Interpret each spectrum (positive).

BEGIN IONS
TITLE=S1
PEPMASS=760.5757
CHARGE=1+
57.071 280 C4H9+
58.074 139
59.049 81 C3H7O+
71.048 80 C4H7O+
71.085 442 C5H11+
73.064 543 C4H9O+
83.086 277 C6H11+
85.101 209 C6H13+
87.043 257
89.060 999 C4H9O2+
97.101 146 C7H13+
113.131 180 C8H17+
117.089 214
125.134 135
127.147 81
131.070 199 C6H11O3+
133.086 324 C6H13O3+
184.067 58
221.140 70
415.254 143 C18H39O10+
481.064 33
602.115 37
END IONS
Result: Ion C38H82NO13+, likely [M+NH4]+ of C38H78O13; structure open. (p = 0.75). Observed at 5.9 min.
Structure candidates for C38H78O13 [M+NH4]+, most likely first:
- CCCCCCCCCCCCCCOCCOCCOCCOCCOCCOCCOCCOCCOCCOCCOCCOCCO: 0.30
- something else: 0.70

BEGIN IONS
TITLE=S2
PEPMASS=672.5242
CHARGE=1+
57.070 435 C4H9+
71.087 78
83.085 138 C6H11+
89.060 742 C4H9O2+
99.118 181
111.113 103
133.085 999 C6H13O3+
141.164 120 C10H21+
175.099 94
177.110 326
265.166 144 C12H25O6+
267.181 169 C12H27O6+
309.187 67
329.303 184
397.238 90
415.250 78
459.283 169
596.861 185
655.494 347
656.498 88
657.499 209
672.524 450 C34H74NO11+ (precursor)
END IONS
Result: Ion C34H74NO11+, likely [M+NH4]+ of C34H70O11; structure open. Class: Organooxygen compounds. (p = 0.74). Observed at 5.9 min.
Structure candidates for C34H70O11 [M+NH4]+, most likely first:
- CCCCCCCCCCCCCCOCCOCCOCCOCCOCCOCCOCCOCCOCCOCCO: 0.38
- CCCCCCCOCCOCCOCCOCCOCCOCCOCCOCCOCCOCCOCCCCCCC: 0.12
- CCCCCCCCOCCOCCOCCOCCOCCOCCOCCOCCOCCOCCOCCCCCC: 0.06
- CCCCCCCCCCOCCOCCOCCOCCOCCOCCOCCOCCOCCOCCOCCCC: 0.04
- something else: 0.40

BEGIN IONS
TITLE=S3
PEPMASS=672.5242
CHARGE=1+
57.070 377 C4H9+
59.048 23
71.085 466 C5H11+
72.086 75
73.031 75
85.101 327 C6H13+
87.043 120
89.059 999 C4H9O2+
97.101 45 C7H13+
111.116 83 C8H15+
133.085 236
163.113 72
175.099 28
177.110 90
193.120 38
235.130 27
257.074 42
481.004 24
END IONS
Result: Tentatively CCCCCCCCCCCCCCOCCOCCOCCOCCOCCOCCOCCOCCOCCOCCO or a related isomer (C34H70O11, [M+NH4]+). Class: Organooxygen compounds. (p = 0.58). Observed at 5.9 min.
Structure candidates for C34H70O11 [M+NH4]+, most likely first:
- CCCCCCCCCCCCCCOCCOCCOCCOCCOCCOCCOCCOCCOCCOCCO: 0.58
- something else: 0.42

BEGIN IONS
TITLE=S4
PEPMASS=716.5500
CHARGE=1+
57.071 144
73.064 65
85.101 126 C6H13+
89.059 804 C4H9O2+
99.115 189
117.089 105
133.087 404
134.088 139
177.110 156
221.138 195 C10H21O5+
285.273 139
329.301 137
330.307 141
503.305 210 C22H47O12+
579.278 58
624.144 111
650.403 63
699.427 99
699.525 616 C36H75O12+ (NH3 lost)
700.521 204 C35H74NO12+ (CH4 lost)
701.532 92
716.551 999 C36H78NO12+ (precursor)
END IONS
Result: Ion formula probably C36H78NO12+. (p = 0.74). Observed at 5.9 min.

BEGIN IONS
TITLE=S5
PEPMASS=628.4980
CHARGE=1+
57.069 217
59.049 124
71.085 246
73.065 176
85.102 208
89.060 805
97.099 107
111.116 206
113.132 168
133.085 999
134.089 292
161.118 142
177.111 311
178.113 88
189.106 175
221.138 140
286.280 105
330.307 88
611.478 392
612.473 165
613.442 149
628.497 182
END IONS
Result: Composition C32H70NO10+; not identified further. A better scan would help confirm this. Observed at 5.9 min.

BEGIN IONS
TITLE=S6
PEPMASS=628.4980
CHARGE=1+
55.055 170 C4H7+
57.070 310 C4H9+
58.076 68
71.084 124
85.100 187 C6H13+
87.043 283
89.059 999 C4H9O2+
90.065 106
133.085 547
141.160 47
193.072 101 C10H11NO3+•
256.261 53
299.004 163
419.943 43
467.369 75
END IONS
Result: Ion C32H70NO10+, likely [M+NH4]+ of C32H66O10; structure open. A better scan would help confirm this. (p = 0.88). Observed at 5.9 min.
Structure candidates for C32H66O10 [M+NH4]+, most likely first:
- CCCCCCCCCCCCCCOCCOCCOCCOCCOCCOCCOCCOCCOCCO: 0.30
- CCCCCCCOCCOCCOCCOCCOCCOCCOCCOCCOCCOCCCCCCC: 0.11
- CCCCCCCCOCCOCCOCCOCCOCCOCCOCCOCCOCCOCCCCCC: 0.03
- CCCCCCCCCCCCOCCCCOCCOCCOCCOCCOCCOCCOCCOCCO: 0.03
- something else: 0.53

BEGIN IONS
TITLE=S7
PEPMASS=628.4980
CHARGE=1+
57.069 999 C4H9+
71.085 844 C5H11+
76.924 32
85.100 151
86.103 277
87.045 298
89.057 195
97.100 192
216.079 99
278.015 65
END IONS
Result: Ion C32H70NO10+, likely [M+NH4]+ of C32H66O10; structure open. A better scan would help confirm this. (p = 0.88). Observed at 5.9 min.
Structure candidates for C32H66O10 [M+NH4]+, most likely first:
- CCCCCCCCCCCCCCOCCOCCOCCOCCOCCOCCOCCOCCOCCO: 0.30
- CCCCCCCOCCOCCOCCOCCOCCOCCOCCOCCOCCOCCCCCCC: 0.11
- CCCCCCCCOCCOCCOCCOCCOCCOCCOCCOCCOCCOCCCCCC: 0.03
- CCCCCCCCCCCCOCCCCOCCOCCOCCOCCOCCOCCOCCOCCO: 0.03
- something else: 0.53

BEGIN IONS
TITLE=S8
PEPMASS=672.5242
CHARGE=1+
57.070 230 C4H9+
58.075 105
62.982 59
71.085 219 C5H11+
73.064 144 C4H9O+
83.085 140 C6H11+
86.104 36
87.044 194 C4H7O2+
89.060 999 C4H9O2+
90.063 88
103.041 29
117.092 36
133.084 123
135.102 30
177.110 24
279.098 66
301.198 63
313.177 49
421.131 29
441.754 68
495.345 25
532.798 40
END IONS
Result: Tentatively CCCCCCCCCCCCCCOCCOCCOCCOCCOCCOCCOCCOCCOCCOCCO or a related isomer (C34H70O11, [M+NH4]+). Class: Organooxygen compounds. (p = 0.56). Observed at 5.9 min.
Structure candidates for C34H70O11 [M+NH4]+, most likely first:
- CCCCCCCCCCCCCCOCCOCCOCCOCCOCCOCCOCCOCCOCCOCCO: 0.56
- something else: 0.44

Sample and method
Organism: Tunicata
MS platform: 6545 Q-TOF LC/MS
Preparation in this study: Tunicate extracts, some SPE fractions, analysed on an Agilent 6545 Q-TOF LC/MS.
Material: tunicate
Method: Agilent 6545 Q-TOF LC/MS
Data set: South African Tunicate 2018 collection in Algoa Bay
